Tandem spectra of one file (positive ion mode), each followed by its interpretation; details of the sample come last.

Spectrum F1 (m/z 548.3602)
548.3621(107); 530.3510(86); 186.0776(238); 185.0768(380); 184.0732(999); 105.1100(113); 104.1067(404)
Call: Tentatively the lipid LPC 20:3 (C28H52NO7P, [M+H]+). What was isolated is the M+2 isotope of that ion. Confidence 0.55. tR 7.3 min.

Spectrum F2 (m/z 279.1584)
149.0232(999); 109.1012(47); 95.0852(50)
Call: Assigned ions: 149.0232 C8H5O3+, 95.0852 C7H11+. [M+H]+ of C16H22O4; a weak lead is Dibutyl phthalate, CCCCOC(=O)c1ccccc1C(=O)OCCCC or something close to it. Confidence 0.51. tR 7.4 min.
Chance of each structure for C16H22O4 [M+H]+: Dibutyl phthalate, CCCCOC(=O)c1ccccc1C(=O)OCCCC, p=0.51; Diisobutyl phthalate, CC(C)COC(=O)c1ccccc1C(=O)OCC(C)C, p=0.07; MEHP, CCCCC(CC)COC(=O)c1ccccc1C(=O)O, p=0.05; something else, p=0.37

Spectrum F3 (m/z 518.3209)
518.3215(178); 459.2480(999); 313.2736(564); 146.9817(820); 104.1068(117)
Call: Precursor loses C3H9N to 459.2480. Peaks explained: 459.2480 C21H41NaO7P+, 313.2736 C19H37O3+, 146.9817 C2H5NaO4P+, 104.1068 C5H14NO+. Tentatively the lipid LPC 16:0 (C24H50NO7P, [M+Na]+). Confidence 0.64. tR 7.4 min.

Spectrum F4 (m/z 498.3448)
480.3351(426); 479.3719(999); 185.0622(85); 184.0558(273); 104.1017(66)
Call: Precursor loses H2O to 480.3351. Tentative composition C24H51NO7P+. What was isolated is the M+2 isotope of that ion. tR 7.5 min.

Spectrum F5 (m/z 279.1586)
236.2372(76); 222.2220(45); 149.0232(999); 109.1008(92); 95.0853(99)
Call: Assigned ions: 149.0232 C8H5O3+, 109.1008 C8H13+, 95.0853 C7H11+. [M+H]+ of C16H22O4; a weak lead is Dibutyl phthalate, CCCCOC(=O)c1ccccc1C(=O)OCCCC or something close to it. Class: Benzene and substituted derivatives. Confidence 0.50. tR 7.6 min.
Chance of each structure for C16H22O4 [M+H]+: Dibutyl phthalate, CCCCOC(=O)c1ccccc1C(=O)OCCCC, p=0.50; Diisobutyl phthalate, CC(C)COC(=O)c1ccccc1C(=O)OCC(C)C, p=0.07; MEHP, CCCCC(CC)COC(=O)c1ccccc1C(=O)O, p=0.05; something else, p=0.38

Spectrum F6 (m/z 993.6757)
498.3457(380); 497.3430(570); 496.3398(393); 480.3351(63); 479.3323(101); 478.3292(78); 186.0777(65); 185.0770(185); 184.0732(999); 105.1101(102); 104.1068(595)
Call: Tentative composition C48H101N2O14P2+. What was isolated is the M+2 isotope of that ion. Confidence 0.76. tR 7.6 min.

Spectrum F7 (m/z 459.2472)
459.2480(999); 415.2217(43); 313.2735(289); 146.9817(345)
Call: [M+Na]+ of C21H41O7P; a weak lead is C=COP(=O)(O)OCC(O)COC(=O)CCCCCCCCCCCCCCC or something close to it. Class: Glycerophospholipids. Confidence 0.51. tR 7.7 min.
Chance of each structure for C21H41O7P [M+Na]+: C=COP(=O)(O)OCC(O)COC(=O)CCCCCCCCCCCCCCC, p=0.25; CCCCCCCCCCCCCCCC(=O)OCC(O)COP1(=O)OCCO1 (in silico), p=0.10; something else, p=0.65

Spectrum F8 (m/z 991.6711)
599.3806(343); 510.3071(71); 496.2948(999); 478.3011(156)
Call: The ion is C48H101N2O14P2+. This scan alone may not settle the call. Confidence 0.97. tR 7.7 min.

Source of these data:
Organism: Homo sapiens
Acquired on: LTQ Velos ETD
Study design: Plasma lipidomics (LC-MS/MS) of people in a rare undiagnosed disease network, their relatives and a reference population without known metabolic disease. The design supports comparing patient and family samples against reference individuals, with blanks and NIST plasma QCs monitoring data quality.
Sample metadata: material: blood plasma; clinical group: undiagnosed disease network participant (proband or relative); method: LC-MS/MS lipidomics positive mode
Project: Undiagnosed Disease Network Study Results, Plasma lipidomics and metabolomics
